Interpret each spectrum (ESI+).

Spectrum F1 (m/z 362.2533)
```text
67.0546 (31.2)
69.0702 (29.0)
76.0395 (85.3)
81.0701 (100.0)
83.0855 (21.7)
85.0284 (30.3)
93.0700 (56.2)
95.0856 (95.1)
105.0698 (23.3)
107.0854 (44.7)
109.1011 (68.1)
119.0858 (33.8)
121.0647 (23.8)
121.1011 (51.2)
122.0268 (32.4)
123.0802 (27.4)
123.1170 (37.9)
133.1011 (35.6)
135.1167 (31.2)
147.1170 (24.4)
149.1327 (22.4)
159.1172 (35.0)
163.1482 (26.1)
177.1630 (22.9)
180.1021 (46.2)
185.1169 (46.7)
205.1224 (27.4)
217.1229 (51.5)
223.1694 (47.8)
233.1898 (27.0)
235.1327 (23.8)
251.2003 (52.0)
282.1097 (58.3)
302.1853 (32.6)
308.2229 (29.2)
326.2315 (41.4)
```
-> Likely formula C18H35NO6 ([M+H]+, ion C18H36NO6+). Confidence 0.87. Eluted at 3.4 min.
Possible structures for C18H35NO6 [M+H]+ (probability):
O=C(O)CNC(=O)CCCCCCCC(O)C(O)CCCCCCO (in silico) (15%)
something else (85%)
Fragment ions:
326.2315: C18H32NO4+ loss of 2 H2O
308.2229: C18H30NO3+ loss of 3 H2O
251.2003: C16H27O2+
233.1898: C16H25O+
185.1169: C10H17O3+
180.1021: C10H14NO2+
177.1630: C13H21+
163.1482: C12H19+
159.1172: C12H15+
149.1327: C11H17+
147.1170: C11H15+
135.1167: C10H15+
133.1011: C10H13+
123.1170: C9H15+
123.0802: C8H11O+
121.1011: C9H13+
121.0647: C8H9O+
119.0858: C9H11+
109.1011: C8H13+
107.0854: C8H11+
105.0698: C8H9+
95.0856: C7H11+
93.0700: C7H9+
85.0284: C4H5O2+
83.0855: C6H11+
81.0701: C6H9+
76.0395: C2H6NO2+
69.0702: C5H9+
67.0546: C5H7+

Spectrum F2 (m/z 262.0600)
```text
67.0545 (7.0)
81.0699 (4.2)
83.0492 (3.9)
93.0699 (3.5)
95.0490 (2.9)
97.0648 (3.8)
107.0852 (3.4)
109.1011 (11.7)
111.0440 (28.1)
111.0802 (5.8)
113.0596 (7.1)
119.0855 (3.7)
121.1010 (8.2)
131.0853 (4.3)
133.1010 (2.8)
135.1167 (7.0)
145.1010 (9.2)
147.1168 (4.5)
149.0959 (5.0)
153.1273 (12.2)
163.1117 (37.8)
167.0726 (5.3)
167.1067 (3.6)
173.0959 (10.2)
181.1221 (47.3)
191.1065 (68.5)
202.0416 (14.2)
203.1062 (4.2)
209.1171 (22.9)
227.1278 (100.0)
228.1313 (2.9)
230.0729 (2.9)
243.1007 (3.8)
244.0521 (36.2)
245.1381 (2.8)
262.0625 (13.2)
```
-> Ion formula probably C14H13ClNO2+. Much of the strong signal is not assigned to this ion. Eluted at 3.5 min.

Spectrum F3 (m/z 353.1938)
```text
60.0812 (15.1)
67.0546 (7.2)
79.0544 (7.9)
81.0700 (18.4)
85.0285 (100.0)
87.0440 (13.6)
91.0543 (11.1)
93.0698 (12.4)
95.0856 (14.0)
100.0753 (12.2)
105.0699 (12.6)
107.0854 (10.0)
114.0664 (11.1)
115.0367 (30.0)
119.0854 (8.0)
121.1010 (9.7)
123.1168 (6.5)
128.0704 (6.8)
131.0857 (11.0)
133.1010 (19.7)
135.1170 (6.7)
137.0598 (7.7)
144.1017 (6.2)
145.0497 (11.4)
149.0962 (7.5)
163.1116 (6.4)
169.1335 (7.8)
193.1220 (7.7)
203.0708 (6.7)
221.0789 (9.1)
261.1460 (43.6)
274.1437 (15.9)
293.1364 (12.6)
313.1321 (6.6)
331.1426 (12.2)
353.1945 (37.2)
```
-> Low-mass fragments fit 169.1335 C9H17N2O+, 163.1116 C11H15O+, 149.0962 C10H13O+, 144.1017 C7H14NO2+, 135.1170 C10H15+, 133.1010 C10H13+, 131.0857 C10H11+, 128.0704 C6H10NO2+, 123.1168 C9H15+, 121.1010 C9H13+, 119.0854 C9H11+, 107.0854 C8H11+, 105.0699 C8H9+, 95.0856 C7H11+, 93.0698 C7H9+, 91.0543 C7H7+, 87.0440 C4H7O2+, 85.0285 C4H5O2+, 81.0700 C6H9+, 79.0544 C6H7+, 67.0546 C5H7+, 60.0812 C3H10N+. Eluted at 3.5 min.

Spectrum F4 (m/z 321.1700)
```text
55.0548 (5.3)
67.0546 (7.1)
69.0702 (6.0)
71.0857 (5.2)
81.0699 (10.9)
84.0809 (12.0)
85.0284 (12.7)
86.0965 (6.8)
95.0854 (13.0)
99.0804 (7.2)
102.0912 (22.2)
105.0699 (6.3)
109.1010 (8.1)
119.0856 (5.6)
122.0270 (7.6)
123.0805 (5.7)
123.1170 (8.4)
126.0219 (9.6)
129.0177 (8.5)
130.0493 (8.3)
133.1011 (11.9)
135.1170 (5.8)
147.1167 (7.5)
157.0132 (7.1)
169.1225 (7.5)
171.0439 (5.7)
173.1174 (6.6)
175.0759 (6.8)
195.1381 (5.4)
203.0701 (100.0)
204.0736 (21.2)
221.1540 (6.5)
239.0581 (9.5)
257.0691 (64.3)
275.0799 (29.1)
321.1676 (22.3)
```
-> Low-mass fragments fit 173.1174 C9H17O3+, 169.1225 C10H17O2+, 157.0132 C6H5O5+, 147.1167 C11H15+, 135.1170 C10H15+, 133.1011 C10H13+, 130.0493 C5H8NO3+, 123.1170 C9H15+, 123.0805 C8H11O+, 119.0856 C9H11+, 109.1010 C8H13+, 105.0699 C8H9+, 102.0912 C5H12NO+, 99.0804 C6H11O+, 95.0854 C7H11+, 86.0965 C5H12N+, 85.0284 C4H5O2+, 84.0809 C5H10N+, 81.0699 C6H9+, 71.0857 C5H11+, 69.0702 C5H9+, 67.0546 C5H7+, 55.0548 C4H7+. Eluted at 3.5 min.

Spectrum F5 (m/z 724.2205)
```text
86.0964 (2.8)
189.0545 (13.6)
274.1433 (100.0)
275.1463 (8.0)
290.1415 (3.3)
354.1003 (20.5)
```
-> Likely formula C16H19NO6S ([2M+NH4]+, ion C32H42N3O12S2+). Another ion of the same compound would help confirm this. Confidence 0.89. Eluted at 3.9 min.
Fragment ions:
354.1003: C16H20NO6S+
274.1433: C16H20NO3+
189.0545: C11H9O3+

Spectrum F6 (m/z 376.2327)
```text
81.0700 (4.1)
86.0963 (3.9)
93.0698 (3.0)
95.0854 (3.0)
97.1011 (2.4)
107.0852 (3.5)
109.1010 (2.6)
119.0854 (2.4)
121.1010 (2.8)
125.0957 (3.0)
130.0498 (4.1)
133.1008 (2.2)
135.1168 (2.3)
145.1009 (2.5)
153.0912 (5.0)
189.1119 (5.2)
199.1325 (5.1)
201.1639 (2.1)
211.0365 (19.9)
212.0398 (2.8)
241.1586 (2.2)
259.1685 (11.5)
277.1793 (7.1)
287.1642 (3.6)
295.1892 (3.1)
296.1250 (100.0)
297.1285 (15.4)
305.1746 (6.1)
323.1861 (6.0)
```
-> The ion is C18H34NO7+. A better scan would help confirm this. Much of the strong signal is not assigned to this ion. Eluted at 3.9 min.

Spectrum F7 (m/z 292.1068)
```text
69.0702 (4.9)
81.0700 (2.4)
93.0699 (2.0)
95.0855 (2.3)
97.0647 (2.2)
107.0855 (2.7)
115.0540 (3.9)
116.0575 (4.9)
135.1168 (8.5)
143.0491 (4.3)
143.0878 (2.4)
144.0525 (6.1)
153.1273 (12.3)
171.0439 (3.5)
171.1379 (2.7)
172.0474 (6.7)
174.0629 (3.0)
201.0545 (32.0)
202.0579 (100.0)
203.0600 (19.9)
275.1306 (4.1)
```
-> Not annotated. Eluted at 3.9 min.

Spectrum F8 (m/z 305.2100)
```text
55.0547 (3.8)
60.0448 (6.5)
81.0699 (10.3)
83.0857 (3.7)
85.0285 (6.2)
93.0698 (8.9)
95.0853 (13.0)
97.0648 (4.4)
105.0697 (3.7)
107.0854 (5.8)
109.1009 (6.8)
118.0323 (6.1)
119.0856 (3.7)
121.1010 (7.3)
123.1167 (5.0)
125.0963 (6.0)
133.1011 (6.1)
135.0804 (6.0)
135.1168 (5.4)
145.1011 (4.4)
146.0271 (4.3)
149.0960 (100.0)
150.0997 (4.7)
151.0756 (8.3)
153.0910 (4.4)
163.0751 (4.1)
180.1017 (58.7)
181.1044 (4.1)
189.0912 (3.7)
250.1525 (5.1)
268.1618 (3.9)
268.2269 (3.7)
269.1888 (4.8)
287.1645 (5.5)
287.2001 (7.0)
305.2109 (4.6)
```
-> Low-mass fragments fit 151.0756 C9H11O2+, 149.0960 C10H13O+, 135.1168 C10H15+, 135.0804 C9H11O+, 133.1011 C10H13+, 125.0963 C8H13O+, 121.1010 C9H13+, 109.1009 C8H13+, 107.0854 C8H11+, 95.0853 C7H11+, 93.0698 C7H9+, 85.0285 C4H5O2+, 81.0699 C6H9+, 60.0448 C2H6NO+. Eluted at 4.0 min.

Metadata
Species: Homo sapiens
Instrument: Q Exactive
Preparation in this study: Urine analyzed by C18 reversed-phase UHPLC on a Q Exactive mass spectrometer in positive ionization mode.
Method: C18 RP-UHPLC positive mode, Q Exactive
Clinical group: healthy
Material: urine
Project: SEED Grants - - Urine
Repository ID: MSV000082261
